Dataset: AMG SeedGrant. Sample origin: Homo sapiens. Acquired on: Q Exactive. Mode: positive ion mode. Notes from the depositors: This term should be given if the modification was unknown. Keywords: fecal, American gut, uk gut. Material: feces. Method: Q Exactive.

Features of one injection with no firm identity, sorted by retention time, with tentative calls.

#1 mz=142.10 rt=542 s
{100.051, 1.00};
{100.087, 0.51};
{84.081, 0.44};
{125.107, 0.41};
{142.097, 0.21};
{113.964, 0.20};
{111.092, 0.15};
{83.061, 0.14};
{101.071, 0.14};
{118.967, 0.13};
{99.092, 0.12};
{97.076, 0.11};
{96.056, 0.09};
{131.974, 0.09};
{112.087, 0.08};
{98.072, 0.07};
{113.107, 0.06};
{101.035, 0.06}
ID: Unknown.

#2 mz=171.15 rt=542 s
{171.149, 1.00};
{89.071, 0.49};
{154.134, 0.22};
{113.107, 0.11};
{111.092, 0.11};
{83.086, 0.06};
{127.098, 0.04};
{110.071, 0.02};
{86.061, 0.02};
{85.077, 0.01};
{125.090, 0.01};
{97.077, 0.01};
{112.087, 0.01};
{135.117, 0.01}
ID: Fragments with one fitting formula: 113.107 C6H13N2+, 111.092 C6H11N2+, 89.071 C3H9N2O+, 83.086 C6H11+.

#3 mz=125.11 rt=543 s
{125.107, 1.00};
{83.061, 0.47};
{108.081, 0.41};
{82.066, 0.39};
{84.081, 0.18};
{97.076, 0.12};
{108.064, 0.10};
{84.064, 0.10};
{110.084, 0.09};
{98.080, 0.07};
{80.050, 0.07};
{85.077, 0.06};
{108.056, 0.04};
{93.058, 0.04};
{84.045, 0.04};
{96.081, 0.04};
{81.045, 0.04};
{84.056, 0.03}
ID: Unknown.

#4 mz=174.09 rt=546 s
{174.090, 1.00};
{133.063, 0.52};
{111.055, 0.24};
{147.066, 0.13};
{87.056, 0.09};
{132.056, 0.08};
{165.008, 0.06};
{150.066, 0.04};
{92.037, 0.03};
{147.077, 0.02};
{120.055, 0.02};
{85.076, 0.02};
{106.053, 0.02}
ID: Fragments with one fitting formula: 147.066 C7H7N4+, 132.056 C7H6N3+.

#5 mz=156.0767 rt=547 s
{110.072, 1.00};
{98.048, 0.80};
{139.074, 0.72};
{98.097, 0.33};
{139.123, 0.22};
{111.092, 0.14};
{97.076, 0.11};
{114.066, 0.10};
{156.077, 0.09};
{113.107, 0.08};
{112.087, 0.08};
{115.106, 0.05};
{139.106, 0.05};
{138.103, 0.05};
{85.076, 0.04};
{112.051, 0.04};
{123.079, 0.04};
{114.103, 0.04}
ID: Fragments with one fitting formula: 114.066 C4H8N3O+, 112.087 C5H10N3+, 110.072 C5H8N3+, 97.076 C5H9N2+. Often a marker: 110.072 (histidine immonium); isomers are possible.

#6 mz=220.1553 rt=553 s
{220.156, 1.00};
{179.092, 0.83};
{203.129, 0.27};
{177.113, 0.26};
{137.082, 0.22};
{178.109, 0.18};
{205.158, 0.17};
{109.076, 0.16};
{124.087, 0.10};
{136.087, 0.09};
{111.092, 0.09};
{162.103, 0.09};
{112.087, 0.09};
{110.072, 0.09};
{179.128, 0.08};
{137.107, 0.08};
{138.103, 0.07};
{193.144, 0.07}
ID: Fragments with one fitting formula: 162.103 C9H12N3+, 138.103 C7H12N3+, 137.107 C8H13N2+, 137.082 C6H9N4+, 136.087 C7H10N3+, 124.087 C6H10N3+, 112.087 C5H10N3+, 111.092 C6H11N2+, 110.072 C5H8N3+, 109.076 C6H9N2+.

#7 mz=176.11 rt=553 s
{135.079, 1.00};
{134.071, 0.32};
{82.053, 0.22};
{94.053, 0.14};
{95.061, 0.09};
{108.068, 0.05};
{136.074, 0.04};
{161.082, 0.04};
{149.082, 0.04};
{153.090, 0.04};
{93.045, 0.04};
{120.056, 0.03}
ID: No confident match or formula.

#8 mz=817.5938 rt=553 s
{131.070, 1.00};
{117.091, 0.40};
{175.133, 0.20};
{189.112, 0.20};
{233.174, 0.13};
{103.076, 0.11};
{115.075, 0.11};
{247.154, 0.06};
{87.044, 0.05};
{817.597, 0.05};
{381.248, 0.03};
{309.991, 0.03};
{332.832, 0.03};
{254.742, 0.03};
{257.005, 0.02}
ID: Fragments with one fitting formula: 131.070 C6H11O3+, 117.091 C6H13O2+, 115.075 C6H11O2+, 103.076 C5H11O2+, 87.044 C4H7O2+.

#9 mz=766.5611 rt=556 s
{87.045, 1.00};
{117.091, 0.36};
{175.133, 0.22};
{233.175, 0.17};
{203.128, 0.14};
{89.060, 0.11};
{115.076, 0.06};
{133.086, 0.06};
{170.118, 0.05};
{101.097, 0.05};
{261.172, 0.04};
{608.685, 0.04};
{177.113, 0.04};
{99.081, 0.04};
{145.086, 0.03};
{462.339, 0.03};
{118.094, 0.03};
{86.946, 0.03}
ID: Fragments with one fitting formula: 133.086 C6H13O3+, 117.091 C6H13O2+, 115.076 C6H11O2+, 89.060 C4H9O2+, 87.045 C4H7O2+.

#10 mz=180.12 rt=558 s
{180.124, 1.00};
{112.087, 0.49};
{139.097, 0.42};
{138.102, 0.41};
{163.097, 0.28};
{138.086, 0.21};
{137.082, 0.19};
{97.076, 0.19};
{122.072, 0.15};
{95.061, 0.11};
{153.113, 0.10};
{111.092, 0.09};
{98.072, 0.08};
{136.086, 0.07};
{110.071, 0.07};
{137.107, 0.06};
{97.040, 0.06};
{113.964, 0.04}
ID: Fragments with one fitting formula: 111.092 C6H11N2+.

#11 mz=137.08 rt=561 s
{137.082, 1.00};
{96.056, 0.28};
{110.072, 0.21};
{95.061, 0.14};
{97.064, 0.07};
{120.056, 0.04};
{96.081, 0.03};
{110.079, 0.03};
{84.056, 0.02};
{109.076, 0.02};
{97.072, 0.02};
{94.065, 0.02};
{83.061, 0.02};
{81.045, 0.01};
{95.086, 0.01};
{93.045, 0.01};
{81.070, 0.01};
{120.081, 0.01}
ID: Fragments with one fitting formula: 83.061 C4H7N2+.

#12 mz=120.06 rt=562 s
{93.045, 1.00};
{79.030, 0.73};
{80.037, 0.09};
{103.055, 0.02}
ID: Not annotated.

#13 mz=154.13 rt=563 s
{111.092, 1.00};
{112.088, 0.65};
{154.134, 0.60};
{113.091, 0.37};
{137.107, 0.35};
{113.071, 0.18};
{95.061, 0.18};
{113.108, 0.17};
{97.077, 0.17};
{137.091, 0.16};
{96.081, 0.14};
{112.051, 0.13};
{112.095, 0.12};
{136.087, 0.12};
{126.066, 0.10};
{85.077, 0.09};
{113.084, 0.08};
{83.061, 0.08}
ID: Unknown.

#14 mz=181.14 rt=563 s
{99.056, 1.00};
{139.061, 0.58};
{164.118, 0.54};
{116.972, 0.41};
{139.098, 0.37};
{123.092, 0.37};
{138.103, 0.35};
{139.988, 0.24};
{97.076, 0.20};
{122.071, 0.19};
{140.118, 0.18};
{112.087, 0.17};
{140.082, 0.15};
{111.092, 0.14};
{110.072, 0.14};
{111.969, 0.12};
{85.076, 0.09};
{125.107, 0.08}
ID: No confident match or formula.

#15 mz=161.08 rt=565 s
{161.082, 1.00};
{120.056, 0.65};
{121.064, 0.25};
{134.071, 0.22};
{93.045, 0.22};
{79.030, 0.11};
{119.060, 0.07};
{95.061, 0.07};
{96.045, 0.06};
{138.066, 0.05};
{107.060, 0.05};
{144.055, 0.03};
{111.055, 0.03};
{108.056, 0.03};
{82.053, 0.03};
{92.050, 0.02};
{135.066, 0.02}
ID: Fragments with one fitting formula: 107.060 C6H7N2+, 96.045 C5H6NO+, 95.061 C5H7N2+, 93.045 C5H5N2+, 79.030 C4H3N2+.

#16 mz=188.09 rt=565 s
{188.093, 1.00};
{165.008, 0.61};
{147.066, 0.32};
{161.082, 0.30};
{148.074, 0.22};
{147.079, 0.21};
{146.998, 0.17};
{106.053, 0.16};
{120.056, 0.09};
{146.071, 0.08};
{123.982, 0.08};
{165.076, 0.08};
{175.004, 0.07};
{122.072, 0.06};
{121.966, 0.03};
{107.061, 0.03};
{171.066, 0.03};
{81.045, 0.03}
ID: Fragments with one fitting formula: 120.056 C6H6N3+, 107.061 C6H7N2+.

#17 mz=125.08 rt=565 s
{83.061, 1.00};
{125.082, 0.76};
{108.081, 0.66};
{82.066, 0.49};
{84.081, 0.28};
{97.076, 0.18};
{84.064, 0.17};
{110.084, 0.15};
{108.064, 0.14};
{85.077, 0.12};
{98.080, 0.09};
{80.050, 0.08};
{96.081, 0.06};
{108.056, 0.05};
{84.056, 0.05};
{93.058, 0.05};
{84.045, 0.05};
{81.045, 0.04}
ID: Unknown.

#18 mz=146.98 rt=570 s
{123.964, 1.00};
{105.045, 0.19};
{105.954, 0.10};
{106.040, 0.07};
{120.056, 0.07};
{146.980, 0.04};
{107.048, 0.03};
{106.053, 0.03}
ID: Reads as magnesium adduct ion (MgC2H4N2O2Cl+). (p = 0.69)

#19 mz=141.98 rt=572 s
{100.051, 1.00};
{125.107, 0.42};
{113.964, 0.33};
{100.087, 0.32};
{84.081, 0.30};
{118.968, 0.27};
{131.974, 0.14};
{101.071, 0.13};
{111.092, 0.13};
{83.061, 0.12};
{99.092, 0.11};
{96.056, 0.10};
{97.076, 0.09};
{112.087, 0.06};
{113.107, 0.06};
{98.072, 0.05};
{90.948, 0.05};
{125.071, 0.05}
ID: Unknown.

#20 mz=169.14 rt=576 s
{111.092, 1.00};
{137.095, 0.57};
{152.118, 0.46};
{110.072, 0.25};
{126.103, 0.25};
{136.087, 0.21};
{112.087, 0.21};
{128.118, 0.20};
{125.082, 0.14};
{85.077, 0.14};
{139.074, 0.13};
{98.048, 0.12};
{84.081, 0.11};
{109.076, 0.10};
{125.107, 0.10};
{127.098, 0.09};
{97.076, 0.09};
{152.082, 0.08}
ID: No annotation.

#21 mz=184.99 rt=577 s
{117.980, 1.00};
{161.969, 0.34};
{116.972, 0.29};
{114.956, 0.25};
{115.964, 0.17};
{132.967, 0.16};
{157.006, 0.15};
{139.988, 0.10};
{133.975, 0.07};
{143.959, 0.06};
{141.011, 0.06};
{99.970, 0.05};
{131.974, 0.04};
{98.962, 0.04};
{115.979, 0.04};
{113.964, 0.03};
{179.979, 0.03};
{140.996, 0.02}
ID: Reads as inorganic or metal-containing ion. (p = 0.80)

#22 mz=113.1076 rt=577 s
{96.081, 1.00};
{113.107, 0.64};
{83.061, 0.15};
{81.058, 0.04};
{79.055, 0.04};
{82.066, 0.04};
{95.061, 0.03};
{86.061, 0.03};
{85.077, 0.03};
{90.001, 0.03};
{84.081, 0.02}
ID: Fragments with one fitting formula: 96.081 C6H10N+, 83.061 C4H7N2+.

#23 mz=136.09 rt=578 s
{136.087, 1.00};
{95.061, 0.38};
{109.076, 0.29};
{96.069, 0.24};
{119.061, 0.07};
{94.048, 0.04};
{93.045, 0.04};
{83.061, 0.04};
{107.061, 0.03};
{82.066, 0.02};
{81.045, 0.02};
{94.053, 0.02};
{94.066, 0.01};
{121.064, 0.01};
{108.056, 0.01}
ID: No annotation.

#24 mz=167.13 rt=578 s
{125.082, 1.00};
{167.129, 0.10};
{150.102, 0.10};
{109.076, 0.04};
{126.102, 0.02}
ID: Fragments with one fitting formula: 150.102 C8H12N3+, 125.082 C5H9N4+.

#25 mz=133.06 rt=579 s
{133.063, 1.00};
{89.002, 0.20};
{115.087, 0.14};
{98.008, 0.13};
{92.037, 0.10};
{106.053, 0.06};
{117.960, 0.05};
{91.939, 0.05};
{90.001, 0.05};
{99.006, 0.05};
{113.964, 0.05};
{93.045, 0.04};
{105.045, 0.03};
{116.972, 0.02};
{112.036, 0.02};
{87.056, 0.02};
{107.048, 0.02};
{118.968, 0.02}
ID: Fragments with one fitting formula: 87.056 C3H7N2O+.
